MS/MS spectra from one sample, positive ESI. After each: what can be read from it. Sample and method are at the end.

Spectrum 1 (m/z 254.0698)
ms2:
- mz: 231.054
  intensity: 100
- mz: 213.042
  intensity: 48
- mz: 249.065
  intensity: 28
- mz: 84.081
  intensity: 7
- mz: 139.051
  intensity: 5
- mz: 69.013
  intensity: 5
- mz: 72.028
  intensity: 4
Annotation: Reads as metal adduct ion. Observed at 165 s.

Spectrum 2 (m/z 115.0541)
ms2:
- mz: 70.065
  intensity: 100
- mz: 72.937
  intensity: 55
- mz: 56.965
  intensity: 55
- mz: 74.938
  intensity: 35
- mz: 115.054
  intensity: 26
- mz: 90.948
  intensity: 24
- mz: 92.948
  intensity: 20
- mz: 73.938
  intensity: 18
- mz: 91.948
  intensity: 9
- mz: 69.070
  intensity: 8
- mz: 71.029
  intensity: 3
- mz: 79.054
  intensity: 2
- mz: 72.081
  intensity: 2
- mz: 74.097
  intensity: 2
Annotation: No confident match or formula. Observed at 162 s.

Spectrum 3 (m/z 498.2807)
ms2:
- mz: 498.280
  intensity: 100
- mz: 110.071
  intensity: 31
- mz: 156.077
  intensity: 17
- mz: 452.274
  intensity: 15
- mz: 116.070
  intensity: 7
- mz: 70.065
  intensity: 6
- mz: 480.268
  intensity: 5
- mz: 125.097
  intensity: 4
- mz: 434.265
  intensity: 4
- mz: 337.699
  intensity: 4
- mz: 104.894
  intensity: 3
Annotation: Best ion formula, uncertain: C24H40N3O8+. This scan alone may not settle the call. Observed at 167 s.
Annotated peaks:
  70.065 = C4H8N+
  110.071 = C5H8N3+
  116.070 = C5H10NO2+
  156.077 = C6H10N3O2+
  434.265 = C23H36N3O5+ (CH2O2 + H2O lost)
  452.274 = C23H38N3O6+ (CH2O2 lost)
  498.280 = precursor

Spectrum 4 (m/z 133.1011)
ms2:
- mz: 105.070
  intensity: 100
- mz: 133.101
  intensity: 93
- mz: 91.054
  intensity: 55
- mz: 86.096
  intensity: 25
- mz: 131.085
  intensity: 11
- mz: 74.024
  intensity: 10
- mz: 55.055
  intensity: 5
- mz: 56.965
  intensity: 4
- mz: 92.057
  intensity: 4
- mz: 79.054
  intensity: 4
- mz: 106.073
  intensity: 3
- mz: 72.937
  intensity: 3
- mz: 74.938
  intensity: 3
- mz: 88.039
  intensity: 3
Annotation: Precursor loses C2H4 to 105.070, C3H6 to 91.054. Fragments with one fitting formula: 131.085 C10H11+, 105.070 C8H9+, 91.054 C7H7+. Often a marker: 91.054 (benzyl or tropylium); isomers are possible. Observed at 168 s.

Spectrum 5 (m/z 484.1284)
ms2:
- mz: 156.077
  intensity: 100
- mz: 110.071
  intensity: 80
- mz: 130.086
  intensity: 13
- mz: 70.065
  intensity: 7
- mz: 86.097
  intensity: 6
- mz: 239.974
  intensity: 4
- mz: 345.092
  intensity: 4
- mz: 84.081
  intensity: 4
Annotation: Fragments with one fitting formula: 156.077 C6H10N3O2+, 130.086 C6H12NO2+, 110.071 C5H8N3+, 86.097 C5H12N+, 70.065 C4H8N+. Often a marker: 110.071 (histidine immonium); isomers are possible. Observed at 168 s.

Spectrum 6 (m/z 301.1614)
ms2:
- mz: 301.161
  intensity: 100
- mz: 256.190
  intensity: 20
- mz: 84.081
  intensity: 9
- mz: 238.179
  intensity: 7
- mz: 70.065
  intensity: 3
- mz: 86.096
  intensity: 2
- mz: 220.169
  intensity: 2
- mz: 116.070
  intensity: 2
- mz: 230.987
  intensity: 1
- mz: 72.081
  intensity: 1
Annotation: Fragments with one fitting formula: 116.070 C5H10NO2+, 86.096 C5H12N+, 84.081 C5H10N+, 72.081 C4H10N+, 70.065 C4H8N+. Often a marker: 84.081 (lysine or pipecolate immonium); isomers are possible. Observed at 165 s.

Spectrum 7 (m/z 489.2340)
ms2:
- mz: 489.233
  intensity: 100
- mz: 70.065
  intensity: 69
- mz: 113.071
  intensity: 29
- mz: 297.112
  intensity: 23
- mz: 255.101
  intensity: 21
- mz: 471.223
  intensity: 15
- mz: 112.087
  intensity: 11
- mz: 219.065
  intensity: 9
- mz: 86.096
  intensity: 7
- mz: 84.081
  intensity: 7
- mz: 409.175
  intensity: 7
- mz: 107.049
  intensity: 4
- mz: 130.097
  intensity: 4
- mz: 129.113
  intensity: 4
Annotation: Precursor loses H2O to 471.223. Candidate ion formulas, none certain: C24H33N4O7+, score 0.52. The first would be C24H32N4O7 as [M+H]+. If C24H33N4O7+: main product ions: 471.223 C24H31N4O6+, 409.175 C23H25N2O5+, 297.112 C18H17O4+, 255.101 C16H15O3+, 219.065 C12H11O4+, 130.097 C5H12N3O+, 129.113 C5H13N4+, 113.071 C5H9N2O+, 112.087 C5H10N3+, 107.049 C7H7O+, 86.096 C5H12N+, 84.081 C5H10N+, 70.065 C4H8N+. Observed at 169 s.

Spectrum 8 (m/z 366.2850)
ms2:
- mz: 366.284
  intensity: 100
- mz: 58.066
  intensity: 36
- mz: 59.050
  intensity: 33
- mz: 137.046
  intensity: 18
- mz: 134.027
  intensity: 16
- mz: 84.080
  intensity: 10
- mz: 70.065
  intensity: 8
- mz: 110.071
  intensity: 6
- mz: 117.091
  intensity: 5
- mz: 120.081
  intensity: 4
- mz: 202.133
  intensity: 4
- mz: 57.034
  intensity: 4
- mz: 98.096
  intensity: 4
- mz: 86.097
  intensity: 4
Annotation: C18H40NO6+; most likely C18H39NO6 as [M+H]+. No structure assigned. This scan alone may not settle the call. Observed at 167 s.
Annotated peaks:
  57.034 = C3H5O+
  58.066 = C3H8N+
  59.050 = C3H7O+
  70.065 = C4H8N+
  84.080 = C5H10N+
  86.097 = C5H12N+
  98.096 = C6H12N+
  117.091 = C6H13O2+
  120.081 = C8H10N+
  366.284 = precursor

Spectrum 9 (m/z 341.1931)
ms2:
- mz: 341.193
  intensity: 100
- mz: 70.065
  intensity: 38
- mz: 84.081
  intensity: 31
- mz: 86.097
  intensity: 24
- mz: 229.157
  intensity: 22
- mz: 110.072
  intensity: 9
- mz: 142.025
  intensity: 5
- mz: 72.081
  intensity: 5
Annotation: Fragments with one fitting formula: 86.097 C5H12N+, 84.081 C5H10N+, 72.081 C4H10N+, 70.065 C4H8N+. Often a marker: 86.097 (leucine or isoleucine immonium), 84.081 (lysine or pipecolate immonium), 70.065 (proline immonium); isomers are possible. Observed at 167 s.

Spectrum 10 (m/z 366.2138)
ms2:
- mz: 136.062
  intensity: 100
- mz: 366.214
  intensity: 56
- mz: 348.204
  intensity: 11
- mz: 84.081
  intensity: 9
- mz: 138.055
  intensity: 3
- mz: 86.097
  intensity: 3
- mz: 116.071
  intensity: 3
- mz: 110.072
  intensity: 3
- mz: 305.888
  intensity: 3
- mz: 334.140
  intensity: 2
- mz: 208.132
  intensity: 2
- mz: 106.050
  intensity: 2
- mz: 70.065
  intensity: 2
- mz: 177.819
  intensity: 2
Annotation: Precursor loses H2O to 348.204. Candidate ion formulas, none certain: C17H28N5O4+, score 0.56. The first would be C17H27N5O4 as [M+H]+. If C17H28N5O4+: fragment formulas: 348.204 C17H26N5O3+, 136.062 C5H6N5+, 84.081 C5H10N+. Observed at 164 s.

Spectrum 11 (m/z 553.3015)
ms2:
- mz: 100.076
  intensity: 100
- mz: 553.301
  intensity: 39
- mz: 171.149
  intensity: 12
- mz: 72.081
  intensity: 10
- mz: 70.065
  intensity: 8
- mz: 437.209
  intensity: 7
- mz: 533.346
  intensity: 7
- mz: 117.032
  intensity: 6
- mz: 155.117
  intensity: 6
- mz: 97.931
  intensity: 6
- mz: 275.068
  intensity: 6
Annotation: Best ion formula, uncertain: C30H41N4O6+. Observed at 163 s.
Annotated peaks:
  70.065 = C4H8N+
  72.081 = C4H10N+
  100.076 = C5H10NO+
  155.117 = C8H15N2O+
  171.149 = C9H19N2O+
  553.301 = precursor
Possible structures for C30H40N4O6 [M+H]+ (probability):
  5% CC1CN(C(C)CO)C(=O)c2cc(NC(=O)Cc3ccccc3)ccc2OC1CN(C)C(=O)CN1CCOCC1 (in silico)
  5% CNCC1Oc2ccc(NC(=O)CCN3CCOCC3)cc2C(=O)N(C(C)COC(=O)c2ccccc2)CC1C (in silico)
  90% none of these

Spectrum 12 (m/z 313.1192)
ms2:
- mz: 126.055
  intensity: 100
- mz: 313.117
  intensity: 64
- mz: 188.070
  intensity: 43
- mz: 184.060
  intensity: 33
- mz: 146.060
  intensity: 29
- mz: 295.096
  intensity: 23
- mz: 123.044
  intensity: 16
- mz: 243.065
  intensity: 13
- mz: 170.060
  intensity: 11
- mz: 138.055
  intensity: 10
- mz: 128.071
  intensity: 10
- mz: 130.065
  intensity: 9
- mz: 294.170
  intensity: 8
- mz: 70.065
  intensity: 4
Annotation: C17H17N2O4+; most likely C17H16N2O4 as [M+H]+. No structure assigned. Observed at 164 s.
Annotated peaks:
  70.065 = C4H8N+
  123.044 = C7H7O2+
  126.055 = C6H8NO2+
  128.071 = C6H10NO2+
  130.065 = C9H8N+
  138.055 = C7H8NO2+
  146.060 = C9H8NO+
  170.060 = C11H8NO+
  184.060 = C8H10NO4+
  188.070 = C11H10NO2+
  243.065 = C14H11O4+ (C3H6N2 lost)
  313.117 = precursor
Possible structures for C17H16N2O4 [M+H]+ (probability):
  18% Calipyridone C, Cc1cc(O)cc(=O)n1C(Cc1c[nH]c2ccccc12)C(=O)O
  6% 2-(2,6-dihydroxyanilino)-3-(1H-indol-3-yl)propanoic acid, O=C(O)C(Cc1c[nH]c2ccccc12)Nc1c(O)cccc1O
  5% Cc1ccc(C(=O)NC(Cc2c[nH]c3ccccc23)C(=O)O)o1
  71% none of these

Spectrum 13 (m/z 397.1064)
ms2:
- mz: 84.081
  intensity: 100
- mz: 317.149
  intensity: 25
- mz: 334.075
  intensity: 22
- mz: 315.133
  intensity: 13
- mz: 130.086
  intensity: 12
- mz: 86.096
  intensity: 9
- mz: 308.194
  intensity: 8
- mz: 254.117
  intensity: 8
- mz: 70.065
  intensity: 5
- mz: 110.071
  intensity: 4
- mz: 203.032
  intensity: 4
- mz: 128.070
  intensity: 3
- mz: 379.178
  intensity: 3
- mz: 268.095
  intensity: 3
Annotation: Precursor loses SO3 to 317.149. Fragments with one fitting formula: 130.086 C6H12NO2+, 86.096 C5H12N+, 84.081 C5H10N+. Often a marker: 84.081 (lysine or pipecolate immonium); isomers are possible. Candidate ion formulas, none certain: C17H21N2O7S+, score 0.18. Observed at 166 s.

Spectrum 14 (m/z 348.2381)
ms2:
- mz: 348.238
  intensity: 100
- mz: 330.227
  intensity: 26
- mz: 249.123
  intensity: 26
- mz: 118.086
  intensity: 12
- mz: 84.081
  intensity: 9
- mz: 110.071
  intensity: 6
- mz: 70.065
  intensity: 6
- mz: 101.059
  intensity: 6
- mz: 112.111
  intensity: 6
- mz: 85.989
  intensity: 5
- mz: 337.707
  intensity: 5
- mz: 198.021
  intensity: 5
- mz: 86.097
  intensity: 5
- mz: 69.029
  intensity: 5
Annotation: C17H34NO6+; most likely C17H33NO6 as [M+H]+. No structure assigned. This scan alone may not settle the call. Observed at 163 s.
Annotated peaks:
  70.065 = C4H8N+
  84.081 = C5H10N+
  86.097 = C5H12N+
  101.059 = C5H9O2+
  112.111 = C7H14N+
  118.086 = C5H12NO2+
  330.227 = C17H32NO5+ (H2O lost)
  348.238 = precursor

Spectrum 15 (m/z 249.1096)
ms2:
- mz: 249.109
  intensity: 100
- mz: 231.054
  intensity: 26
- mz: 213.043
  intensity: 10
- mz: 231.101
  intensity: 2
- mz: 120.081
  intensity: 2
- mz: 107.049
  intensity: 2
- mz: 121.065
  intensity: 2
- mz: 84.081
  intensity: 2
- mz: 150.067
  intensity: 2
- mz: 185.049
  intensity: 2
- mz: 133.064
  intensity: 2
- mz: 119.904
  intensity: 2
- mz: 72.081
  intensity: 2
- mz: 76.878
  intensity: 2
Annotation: Best ion formula, uncertain: C12H18NaO4+. Another ion of the same compound would help confirm this. Observed at 163 s.

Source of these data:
Sample origin: Mus musculus
Acquired on: Q Exactive
This injection: extract: methanol-water (1:1); material: stool; sleep: sleep deprivation; latitude and longitude as deposited: 42.06 N, 87.67 W; treatment: BBS (control); time: surgery; method: C18 reverse phase, positive mode, Q Exactive; strain: C57BL/6N
Dataset: ONR Primary - Stool
Tags: sleep, GNPS, ONR, Stool, Metabolomics
